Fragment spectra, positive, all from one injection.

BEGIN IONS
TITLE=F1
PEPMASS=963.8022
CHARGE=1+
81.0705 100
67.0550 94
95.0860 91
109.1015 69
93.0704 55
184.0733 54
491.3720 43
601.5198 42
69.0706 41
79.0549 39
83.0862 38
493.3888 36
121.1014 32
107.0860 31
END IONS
Fragments with one fitting formula: 121.1014 C9H13+, 109.1015 C8H13+, 107.0860 C8H11+, 95.0860 C7H11+, 93.0704 C7H9+, 83.0862 C6H11+, 81.0705 C6H9+, 79.0549 C6H7+, 69.0706 C5H9+, 67.0550 C5H7+. No confident formula. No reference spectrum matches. Observed at 11.1 min.

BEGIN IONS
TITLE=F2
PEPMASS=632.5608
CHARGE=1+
369.3514 100 C27H45+
370.3550 21
568.5095 20 C38H66NO2+ (loss of C2H8O2)
161.1325 18 C12H17+
147.1167 14 C11H15+
95.0861 14 C7H11+
135.1169 14 C10H15+
109.1015 14 C8H13+
81.0706 9 C6H9+
97.1018 8 C7H13+
149.1322 8 C11H17+
83.0862 8 C6H11+
175.1483 8 C13H19+
632.5590 7 C40H74NO4+ (precursor)
END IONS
Best ion formula, uncertain: C40H74NO4+. Observed at 11.1 min.

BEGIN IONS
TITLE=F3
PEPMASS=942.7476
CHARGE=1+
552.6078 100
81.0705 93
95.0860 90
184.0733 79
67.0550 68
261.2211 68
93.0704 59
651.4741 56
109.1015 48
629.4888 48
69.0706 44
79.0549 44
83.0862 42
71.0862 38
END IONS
Fragments with one fitting formula: 109.1015 C8H13+, 95.0860 C7H11+, 93.0704 C7H9+, 83.0862 C6H11+, 81.0705 C6H9+, 79.0549 C6H7+, 71.0862 C5H11+, 69.0706 C5H9+, 67.0550 C5H7+. No confident formula. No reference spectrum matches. Observed at 11.0 min.

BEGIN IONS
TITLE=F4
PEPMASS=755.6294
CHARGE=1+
59.0612 100 C2H7N2+
369.3514 37 C27H45+
95.0859 18 C7H11+
370.3549 18
147.1169 14 C11H15+
81.0705 14 C6H9+
367.3359 14 C27H43+
74.0971 12 C4H12N+
109.1016 11 C8H13+
161.1325 10 C12H17+
135.1171 9 C10H15+
67.0549 8 C5H7+
83.0861 7 C6H11+
184.0733 7
END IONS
Best ion formula, uncertain: C47H83N2O5+. Another ion of the same compound would help confirm this. Observed at 11.0 min.

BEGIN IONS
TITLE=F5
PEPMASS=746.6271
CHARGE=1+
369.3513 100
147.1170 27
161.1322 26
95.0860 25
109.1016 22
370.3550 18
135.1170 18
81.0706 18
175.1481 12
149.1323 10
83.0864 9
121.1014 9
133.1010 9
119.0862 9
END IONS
Formula candidates: C46H84NO6+ (95% of fragment height). The first would be C46H80O6 as [M+NH4]+. Assuming C46H84NO6+: peaks explained: 369.3513 C27H45+, 175.1481 C13H19+, 161.1322 C12H17+, 149.1323 C11H17+, 147.1170 C11H15+, 135.1170 C10H15+, 133.1010 C10H13+, 121.1014 C9H13+, 119.0862 C9H11+, 109.1016 C8H13+, 95.0860 C7H11+, 83.0864 C6H11+, 81.0706 C6H9+. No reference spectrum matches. Observed at 11.0 min.

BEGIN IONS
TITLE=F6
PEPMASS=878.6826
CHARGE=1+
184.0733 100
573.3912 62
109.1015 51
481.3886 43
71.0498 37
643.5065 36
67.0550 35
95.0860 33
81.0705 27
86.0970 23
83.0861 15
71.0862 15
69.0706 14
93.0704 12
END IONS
Fragments with one fitting formula: 109.1015 C8H13+, 95.0860 C7H11+, 93.0704 C7H9+, 86.0970 C5H12N+, 83.0861 C6H11+, 81.0705 C6H9+, 71.0862 C5H11+, 71.0498 C4H7O+, 69.0706 C5H9+, 67.0550 C5H7+. No confident formula. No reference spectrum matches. Observed at 11.0 min.

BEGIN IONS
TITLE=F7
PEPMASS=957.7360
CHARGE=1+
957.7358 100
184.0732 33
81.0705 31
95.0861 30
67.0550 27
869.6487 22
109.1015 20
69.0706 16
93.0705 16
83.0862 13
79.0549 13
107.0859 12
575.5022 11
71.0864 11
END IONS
Fragments with one fitting formula: 109.1015 C8H13+, 107.0859 C8H11+, 95.0861 C7H11+, 93.0705 C7H9+, 83.0862 C6H11+, 81.0705 C6H9+, 79.0549 C6H7+, 71.0864 C5H11+, 69.0706 C5H9+, 67.0550 C5H7+. No confident formula. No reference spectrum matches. Observed at 11.1 min.

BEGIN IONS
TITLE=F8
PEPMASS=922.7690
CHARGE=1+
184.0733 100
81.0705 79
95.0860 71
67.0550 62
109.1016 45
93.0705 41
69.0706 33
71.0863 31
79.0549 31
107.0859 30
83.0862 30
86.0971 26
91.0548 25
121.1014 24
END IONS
Fragments with one fitting formula: 121.1014 C9H13+, 109.1016 C8H13+, 107.0859 C8H11+, 95.0860 C7H11+, 93.0705 C7H9+, 91.0548 C7H7+, 86.0971 C5H12N+, 83.0862 C6H11+, 81.0705 C6H9+, 79.0549 C6H7+, 71.0863 C5H11+, 69.0706 C5H9+, 67.0550 C5H7+. Often a marker: 91.0548 (benzyl or tropylium); isomers are possible. No confident formula. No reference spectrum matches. Observed at 11.1 min.

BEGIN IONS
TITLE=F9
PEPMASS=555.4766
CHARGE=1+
369.3514 100 C27H45+
147.1168 33 C11H15+
95.0861 28 C7H11+
109.1016 26 C8H13+
161.1325 26 C12H17+
81.0705 24 C6H9+
135.1169 20 C10H15+
370.3549 19
58.0659 12
67.0550 11 C5H7+
83.0861 11 C6H11+
121.1014 10 C9H13+
133.1013 10 C10H13+
175.1480 10 C13H19+
END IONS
Likely formula C37H62O3 ([M+H]+, ion C37H63O3+). Likely class: Steroids and steroid derivatives. Observed at 11.1 min.

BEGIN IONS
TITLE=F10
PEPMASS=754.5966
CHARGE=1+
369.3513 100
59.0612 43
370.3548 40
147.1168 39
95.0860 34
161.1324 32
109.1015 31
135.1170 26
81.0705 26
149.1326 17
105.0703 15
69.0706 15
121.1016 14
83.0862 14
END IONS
Fragments with one fitting formula: 161.1324 C12H17+, 149.1326 C11H17+, 147.1168 C11H15+, 135.1170 C10H15+, 121.1016 C9H13+, 109.1015 C8H13+, 105.0703 C8H9+, 95.0860 C7H11+, 83.0862 C6H11+, 81.0705 C6H9+, 69.0706 C5H9+, 59.0612 C2H7N2+. No confident formula. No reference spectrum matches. Observed at 11.1 min.

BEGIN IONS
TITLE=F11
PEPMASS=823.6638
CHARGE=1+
823.6648 100 C46H93N2NaO6P+ (precursor)
86.0970 58 C5H12N+
640.6005 58
59.0612 51 C2H7N2+
146.9818 41 C2H5NaO4P+
184.0734 39
764.5919 38 C43H84NNaO6P+ (loss of C3H9N)
641.6029 19
88.1126 12 C5H14N+
74.0971 10 C4H12N+
765.5998 10
71.0737 8
104.1077 7 C5H14NO+
95.0863 5 C7H11+
END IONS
Best ion formula, uncertain: C46H93N2NaO6P+. Observed at 11.1 min.

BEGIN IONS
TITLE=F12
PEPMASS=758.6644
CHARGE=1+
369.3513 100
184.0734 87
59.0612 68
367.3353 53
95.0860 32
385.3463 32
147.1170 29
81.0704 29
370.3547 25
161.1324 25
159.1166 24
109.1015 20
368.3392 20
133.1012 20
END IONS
Fragments with one fitting formula: 161.1324 C12H17+, 159.1166 C12H15+, 147.1170 C11H15+, 133.1012 C10H13+, 109.1015 C8H13+, 95.0860 C7H11+, 81.0704 C6H9+, 59.0612 C2H7N2+. No confident formula. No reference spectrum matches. Observed at 11.1 min.

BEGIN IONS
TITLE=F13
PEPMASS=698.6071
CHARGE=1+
369.3514 100 C27H45+
367.3359 54 C27H43+
385.3462 51 C27H45O+
95.0860 45 C7H11+
81.0705 42 C6H9+
147.1168 40 C11H15+
109.1015 37 C8H13+
135.1169 29 C10H15+
161.1324 29 C12H17+
107.0859 21 C8H11+
159.1169 21 C12H15+
121.1014 20 C9H13+
370.3553 20
149.1324 18 C11H17+
END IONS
Probably CE 18:2;O2, C45H76O4, as [M+NH4]+. Observed at 11.0 min.

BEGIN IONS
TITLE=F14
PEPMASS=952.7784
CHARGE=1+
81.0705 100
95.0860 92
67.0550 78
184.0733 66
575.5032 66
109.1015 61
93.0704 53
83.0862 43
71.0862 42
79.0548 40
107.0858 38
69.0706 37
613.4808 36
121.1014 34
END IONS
Fragments with one fitting formula: 121.1014 C9H13+, 109.1015 C8H13+, 107.0858 C8H11+, 95.0860 C7H11+, 93.0704 C7H9+, 83.0862 C6H11+, 81.0705 C6H9+, 79.0548 C6H7+, 71.0862 C5H11+, 69.0706 C5H9+, 67.0550 C5H7+. No confident formula. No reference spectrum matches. Observed at 11.0 min.

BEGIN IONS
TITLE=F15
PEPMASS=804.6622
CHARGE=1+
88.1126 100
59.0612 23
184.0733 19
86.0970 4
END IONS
Fragments with one fitting formula: 88.1126 C5H14N+, 59.0612 C2H7N2+. No confident formula. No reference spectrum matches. Observed at 11.1 min.

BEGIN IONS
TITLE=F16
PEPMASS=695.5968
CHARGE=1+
369.3514 100 C27H45+
147.1168 34 C11H15+
161.1324 27 C12H17+
95.0860 27 C7H11+
81.0705 24 C6H9+
135.1169 22 C10H15+
109.1015 22 C8H13+
367.3356 17 C27H43+
370.3549 15
133.1013 15 C10H13+
175.1482 14 C13H19+
309.2781 13 C20H37O2+
149.1323 13 C11H17+
105.0702 12 C8H9+
END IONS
Best ion formula, uncertain: C46H79O4+. Likely class: Steroids and steroid derivatives. Observed at 11.1 min.

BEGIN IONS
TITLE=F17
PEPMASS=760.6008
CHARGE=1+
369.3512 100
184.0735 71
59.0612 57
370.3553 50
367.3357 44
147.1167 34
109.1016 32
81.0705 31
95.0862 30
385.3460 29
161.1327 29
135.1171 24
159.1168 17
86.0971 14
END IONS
Fragments with one fitting formula: 161.1327 C12H17+, 159.1168 C12H15+, 147.1167 C11H15+, 135.1171 C10H15+, 109.1016 C8H13+, 95.0862 C7H11+, 86.0971 C5H12N+, 81.0705 C6H9+, 59.0612 C2H7N2+. No confident formula. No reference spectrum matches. Observed at 11.1 min.

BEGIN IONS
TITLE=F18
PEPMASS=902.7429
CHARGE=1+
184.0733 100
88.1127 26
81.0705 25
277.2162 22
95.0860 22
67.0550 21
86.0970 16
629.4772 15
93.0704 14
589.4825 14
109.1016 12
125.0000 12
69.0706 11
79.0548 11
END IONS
Fragments with one fitting formula: 109.1016 C8H13+, 95.0860 C7H11+, 93.0704 C7H9+, 88.1127 C5H14N+, 86.0970 C5H12N+, 81.0705 C6H9+, 79.0548 C6H7+, 69.0706 C5H9+, 67.0550 C5H7+. No confident formula. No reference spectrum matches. Observed at 11.1 min.

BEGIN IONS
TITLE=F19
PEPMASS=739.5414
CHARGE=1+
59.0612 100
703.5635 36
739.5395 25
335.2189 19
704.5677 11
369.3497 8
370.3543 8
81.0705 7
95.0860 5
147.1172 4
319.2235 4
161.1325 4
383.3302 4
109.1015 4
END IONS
Fragments with one fitting formula: 95.0860 C7H11+, 81.0705 C6H9+, 59.0612 C2H7N2+. No confident formula. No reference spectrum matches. Observed at 11.0 min.

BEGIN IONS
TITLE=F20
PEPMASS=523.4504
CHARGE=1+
523.4512 100 C36H59O2+ (precursor)
95.0860 39 C7H11+
235.1692 39 C15H23O2+
107.0859 34 C8H11+
81.0705 33 C6H9+
109.1015 22 C8H13+
93.0704 19 C7H9+
119.0857 19 C9H11+
121.1015 17 C9H13+
133.1015 17 C10H13+
145.1014 15 C11H13+
69.0706 15 C5H9+
105.0704 15 C8H9+
83.0862 13 C6H11+
END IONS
Best ion formula, uncertain: C36H59O2+. Another ion of the same compound would help confirm this. Observed at 11.1 min.

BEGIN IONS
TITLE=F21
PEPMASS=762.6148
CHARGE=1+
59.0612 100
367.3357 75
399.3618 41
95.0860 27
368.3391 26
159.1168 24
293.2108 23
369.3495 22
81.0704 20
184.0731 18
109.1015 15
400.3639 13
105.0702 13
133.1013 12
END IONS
Fragments with one fitting formula: 159.1168 C12H15+, 133.1013 C10H13+, 109.1015 C8H13+, 105.0702 C8H9+, 95.0860 C7H11+, 81.0704 C6H9+, 59.0612 C2H7N2+. No confident formula. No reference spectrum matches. Observed at 11.0 min.

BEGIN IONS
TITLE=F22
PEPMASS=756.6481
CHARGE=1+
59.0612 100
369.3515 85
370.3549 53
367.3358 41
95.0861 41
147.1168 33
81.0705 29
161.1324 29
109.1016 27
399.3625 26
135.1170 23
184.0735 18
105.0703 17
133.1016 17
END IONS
Fragments with one fitting formula: 161.1324 C12H17+, 147.1168 C11H15+, 135.1170 C10H15+, 133.1016 C10H13+, 109.1016 C8H13+, 105.0703 C8H9+, 95.0861 C7H11+, 81.0705 C6H9+, 59.0612 C2H7N2+. No confident formula. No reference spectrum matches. Observed at 11.1 min.

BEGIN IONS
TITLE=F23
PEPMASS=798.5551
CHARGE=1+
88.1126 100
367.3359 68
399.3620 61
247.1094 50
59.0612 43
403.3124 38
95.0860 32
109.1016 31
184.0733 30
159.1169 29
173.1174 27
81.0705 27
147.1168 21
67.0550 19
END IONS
Fragments with one fitting formula: 159.1169 C12H15+, 147.1168 C11H15+, 109.1016 C8H13+, 95.0860 C7H11+, 88.1126 C5H14N+, 81.0705 C6H9+, 67.0550 C5H7+, 59.0612 C2H7N2+. No confident formula. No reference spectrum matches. Observed at 11.0 min.

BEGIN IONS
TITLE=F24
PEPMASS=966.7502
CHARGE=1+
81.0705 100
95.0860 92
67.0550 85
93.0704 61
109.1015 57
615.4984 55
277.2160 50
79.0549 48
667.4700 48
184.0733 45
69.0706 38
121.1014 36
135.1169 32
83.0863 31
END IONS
Fragments with one fitting formula: 135.1169 C10H15+, 121.1014 C9H13+, 109.1015 C8H13+, 95.0860 C7H11+, 93.0704 C7H9+, 83.0863 C6H11+, 81.0705 C6H9+, 79.0549 C6H7+, 69.0706 C5H9+, 67.0550 C5H7+. No confident formula. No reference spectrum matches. Observed at 11.1 min.

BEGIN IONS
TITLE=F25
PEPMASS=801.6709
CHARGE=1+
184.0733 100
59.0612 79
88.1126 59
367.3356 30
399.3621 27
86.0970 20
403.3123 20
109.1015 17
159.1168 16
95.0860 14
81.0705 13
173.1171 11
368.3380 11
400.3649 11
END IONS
Best ion formula, uncertain: C46H92N2O6P+. The selected precursor is its M+2 isotope peak. Observed at 11.0 min.

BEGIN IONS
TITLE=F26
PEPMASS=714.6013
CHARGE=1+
369.3513 100 C27H45+
147.1168 34 C11H15+
161.1325 29 C12H17+
95.0861 29 C7H11+
109.1015 24 C8H13+
81.0705 23 C6H9+
135.1169 22 C10H15+
370.3547 21
83.0861 14 C6H11+
107.0860 13 C8H11+
59.0612 13
121.1014 13 C9H13+
149.1324 13 C11H17+
69.0706 12 C5H9+
END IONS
Best ion formula, uncertain: C45H80NO5+. This scan alone may not settle the call. Observed at 11.0 min.

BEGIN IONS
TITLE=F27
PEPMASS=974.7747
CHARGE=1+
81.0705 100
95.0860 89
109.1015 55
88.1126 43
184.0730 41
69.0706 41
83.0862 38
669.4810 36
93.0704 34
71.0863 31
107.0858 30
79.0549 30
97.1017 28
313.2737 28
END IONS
Fragments with one fitting formula: 109.1015 C8H13+, 107.0858 C8H11+, 97.1017 C7H13+, 95.0860 C7H11+, 93.0704 C7H9+, 88.1126 C5H14N+, 83.0862 C6H11+, 81.0705 C6H9+, 79.0549 C6H7+, 71.0863 C5H11+, 69.0706 C5H9+. No confident formula. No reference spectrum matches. Observed at 11.0 min.

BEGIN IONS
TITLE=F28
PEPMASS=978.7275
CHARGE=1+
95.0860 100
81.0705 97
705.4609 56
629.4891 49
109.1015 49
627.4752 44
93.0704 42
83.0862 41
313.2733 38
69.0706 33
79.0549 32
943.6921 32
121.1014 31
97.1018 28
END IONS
Mass differences fit H2O + NH3 to 943.6921. Fragments with one fitting formula: 121.1014 C9H13+, 109.1015 C8H13+, 97.1018 C7H13+, 95.0860 C7H11+, 93.0704 C7H9+, 83.0862 C6H11+, 81.0705 C6H9+, 79.0549 C6H7+, 69.0706 C5H9+. No confident formula. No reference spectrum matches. Observed at 11.1 min.

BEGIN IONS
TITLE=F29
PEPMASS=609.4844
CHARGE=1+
609.4851 100 C38H66NaO4+ (precursor)
241.1409 35 C11H22NaO4+
209.1148 27 C10H18NaO3+
147.1169 4 C11H15+
95.0860 3 C7H11+
109.1014 3 C8H13+
81.0704 3 C6H9+
161.1326 3 C12H17+
242.1445 3
59.0611 2
369.3511 2
135.1176 2 C10H15+
355.0712 2
149.1327 2 C11H17+
END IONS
Likely formula C38H66O4 ([M+Na]+, ion C38H66NaO4+). Likely class: Steroids and steroid derivatives. Observed at 11.1 min.

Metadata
Organism: Homo sapiens
Preparation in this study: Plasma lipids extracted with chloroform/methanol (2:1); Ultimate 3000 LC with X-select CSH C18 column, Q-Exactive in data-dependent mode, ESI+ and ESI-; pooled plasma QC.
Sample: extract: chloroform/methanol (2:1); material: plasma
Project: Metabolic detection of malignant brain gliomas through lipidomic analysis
